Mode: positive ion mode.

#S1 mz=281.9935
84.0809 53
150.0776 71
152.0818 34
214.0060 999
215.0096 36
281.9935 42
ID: No confident match or formula. Retention time: 16 s.

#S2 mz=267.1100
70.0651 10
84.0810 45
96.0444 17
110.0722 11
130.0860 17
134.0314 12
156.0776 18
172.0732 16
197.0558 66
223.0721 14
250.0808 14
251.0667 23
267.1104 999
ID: Small ions: 130.0860 C6H12NO2+, 96.0444 C5H6NO+, 84.0810 C5H10N+. Retention time: 19 s.

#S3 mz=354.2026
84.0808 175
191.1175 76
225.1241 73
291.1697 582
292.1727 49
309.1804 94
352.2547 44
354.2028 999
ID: Neutral losses: CH3NO to 309.1804. Peaks explained: 309.1804 C16H25N2O4+, 291.1697 C16H23N2O3+, 84.0808 C5H10N+. Ion formula probably C17H28N3O5+. (p = 0.64). Retention time: 31 s.

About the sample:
Organism or sample type: Rattus
Instrument: Q Exactive
Preparation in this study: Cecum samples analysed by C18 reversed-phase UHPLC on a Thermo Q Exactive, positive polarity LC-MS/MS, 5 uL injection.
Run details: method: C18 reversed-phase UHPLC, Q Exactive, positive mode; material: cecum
Study: SEED - Rat Cecum
